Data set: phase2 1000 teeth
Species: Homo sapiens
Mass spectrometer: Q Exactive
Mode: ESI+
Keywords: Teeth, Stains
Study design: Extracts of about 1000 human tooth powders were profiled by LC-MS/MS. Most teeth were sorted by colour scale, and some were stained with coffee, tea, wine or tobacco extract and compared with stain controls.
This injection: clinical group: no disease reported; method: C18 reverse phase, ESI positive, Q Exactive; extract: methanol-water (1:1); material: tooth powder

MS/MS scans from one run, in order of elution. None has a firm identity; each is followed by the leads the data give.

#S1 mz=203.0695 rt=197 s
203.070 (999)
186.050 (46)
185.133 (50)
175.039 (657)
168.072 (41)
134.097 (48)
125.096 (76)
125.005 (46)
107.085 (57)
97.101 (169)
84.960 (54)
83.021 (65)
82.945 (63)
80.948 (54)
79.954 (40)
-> Best ion formula, uncertain: C12H11O3+. (p = 0.70).
Ranked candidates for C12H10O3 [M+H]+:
8-methyl-8,9-dihydrofuro[2,3-h]chromen-2-one, CC1Cc2c(ccc3ccc(=O)oc23)O1, p=0.05
2-ethoxynaphthalene-1,4-dione, CCOC1=CC(=O)c2ccccc2C1=O, p=0.03
7,8-dihydro-6H-furo[2,3-g]chromene-2-carbaldehyde, O=Cc1cc2cc3c(cc2o1)CCCO3, p=0.03
not listed, p=0.89

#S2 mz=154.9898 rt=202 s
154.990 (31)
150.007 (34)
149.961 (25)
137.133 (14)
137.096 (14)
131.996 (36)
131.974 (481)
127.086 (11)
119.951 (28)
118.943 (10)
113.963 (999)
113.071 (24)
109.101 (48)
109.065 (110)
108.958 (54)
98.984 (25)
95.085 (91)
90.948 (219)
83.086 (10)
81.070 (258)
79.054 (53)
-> Probably not a sample metabolite as such: iron adduct ion, FeC4H7N2O+. (p = 0.92)

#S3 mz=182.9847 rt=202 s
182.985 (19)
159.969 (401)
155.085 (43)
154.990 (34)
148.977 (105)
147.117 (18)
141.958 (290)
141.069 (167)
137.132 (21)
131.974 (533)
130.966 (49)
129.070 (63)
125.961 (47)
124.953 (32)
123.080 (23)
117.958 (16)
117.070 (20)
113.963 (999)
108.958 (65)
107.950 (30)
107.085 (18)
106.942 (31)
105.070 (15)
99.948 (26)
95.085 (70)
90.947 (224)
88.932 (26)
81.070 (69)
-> Reads as inorganic or metal-containing ion. (p = 0.80)

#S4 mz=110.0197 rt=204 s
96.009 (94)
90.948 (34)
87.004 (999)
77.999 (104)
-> Probably not a sample metabolite as such: magnesium adduct ion, MgC2H4N3O+. (p = 0.92)

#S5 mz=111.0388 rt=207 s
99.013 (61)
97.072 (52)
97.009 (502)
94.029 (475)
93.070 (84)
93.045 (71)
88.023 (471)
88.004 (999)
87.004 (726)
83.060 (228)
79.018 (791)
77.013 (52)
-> No annotation.

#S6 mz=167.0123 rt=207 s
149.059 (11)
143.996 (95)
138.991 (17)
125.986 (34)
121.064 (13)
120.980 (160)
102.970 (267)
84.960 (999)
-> Reads as inorganic or metal-containing ion. (p = 0.80)

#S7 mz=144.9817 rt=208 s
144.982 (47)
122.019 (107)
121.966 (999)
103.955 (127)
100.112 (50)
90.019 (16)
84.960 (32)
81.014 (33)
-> Reads as inorganic or metal-containing ion. (p = 0.80)

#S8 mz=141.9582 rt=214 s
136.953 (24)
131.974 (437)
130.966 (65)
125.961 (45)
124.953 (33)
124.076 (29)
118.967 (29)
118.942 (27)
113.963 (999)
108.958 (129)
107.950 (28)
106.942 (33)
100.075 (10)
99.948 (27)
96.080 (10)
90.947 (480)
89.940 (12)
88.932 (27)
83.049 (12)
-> Reads as inorganic or metal-containing ion. (p = 0.80)

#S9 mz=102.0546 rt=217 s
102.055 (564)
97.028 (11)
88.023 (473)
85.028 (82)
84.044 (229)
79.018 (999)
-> Likely formula C4H7NO2 ([M+H]+, ion C4H8NO2+). Much of the strong signal is not assigned to this ion.

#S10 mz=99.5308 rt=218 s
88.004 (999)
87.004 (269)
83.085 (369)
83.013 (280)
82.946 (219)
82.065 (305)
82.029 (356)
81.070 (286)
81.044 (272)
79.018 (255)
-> No confident match or formula.

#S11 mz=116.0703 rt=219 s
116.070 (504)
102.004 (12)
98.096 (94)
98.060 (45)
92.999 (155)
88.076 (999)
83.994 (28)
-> Likely formula C5H9NO2 ([M+H]+, ion C5H10NO2+). (p = 0.87)

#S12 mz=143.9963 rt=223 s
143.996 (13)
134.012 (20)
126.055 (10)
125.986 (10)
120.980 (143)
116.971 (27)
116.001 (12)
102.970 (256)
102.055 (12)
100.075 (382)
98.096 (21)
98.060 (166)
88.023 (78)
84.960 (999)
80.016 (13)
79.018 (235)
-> Probably not a sample metabolite as such: calcium adduct ion, CaC3H6NO3+. (p = 0.58)

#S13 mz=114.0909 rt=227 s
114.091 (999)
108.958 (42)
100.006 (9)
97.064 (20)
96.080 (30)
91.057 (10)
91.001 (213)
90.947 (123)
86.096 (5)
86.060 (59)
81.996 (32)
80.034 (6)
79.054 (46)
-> Composition C6H12NO+; not identified further.

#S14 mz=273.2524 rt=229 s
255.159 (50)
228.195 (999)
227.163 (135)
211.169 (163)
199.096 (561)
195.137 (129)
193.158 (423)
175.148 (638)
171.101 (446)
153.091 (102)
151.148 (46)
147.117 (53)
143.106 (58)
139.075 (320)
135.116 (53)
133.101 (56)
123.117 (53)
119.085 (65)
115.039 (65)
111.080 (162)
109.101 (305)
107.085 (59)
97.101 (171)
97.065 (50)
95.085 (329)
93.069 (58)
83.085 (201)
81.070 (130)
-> Neutral losses: C2H7N to 228.195. Low-mass fragments fit 143.106 C8H15O2+, 97.101 C7H13+, 83.085 C6H11+.

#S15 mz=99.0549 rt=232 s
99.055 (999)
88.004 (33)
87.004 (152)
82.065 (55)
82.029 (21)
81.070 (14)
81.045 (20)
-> Likely formula C4H6N2O ([M+H]+, ion C4H7N2O+).

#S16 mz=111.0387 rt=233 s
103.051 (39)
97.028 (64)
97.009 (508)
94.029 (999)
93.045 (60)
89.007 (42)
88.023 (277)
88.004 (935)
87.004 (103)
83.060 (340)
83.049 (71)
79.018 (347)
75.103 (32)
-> Unassigned.

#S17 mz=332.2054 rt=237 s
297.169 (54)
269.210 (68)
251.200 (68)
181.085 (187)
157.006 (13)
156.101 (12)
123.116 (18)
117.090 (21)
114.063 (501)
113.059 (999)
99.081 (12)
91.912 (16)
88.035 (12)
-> Best ion formula, uncertain: C16H30NO6+. (p = 0.52)

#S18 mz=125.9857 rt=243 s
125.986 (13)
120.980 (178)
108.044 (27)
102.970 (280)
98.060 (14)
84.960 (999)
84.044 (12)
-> Probably not a sample metabolite as such: calcium adduct ion, CaC3H4NO2+. (p = 0.65)

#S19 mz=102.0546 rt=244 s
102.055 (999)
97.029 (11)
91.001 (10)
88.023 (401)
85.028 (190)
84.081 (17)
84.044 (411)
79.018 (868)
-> Likely formula C4H7NO2 ([M+H]+, ion C4H8NO2+).
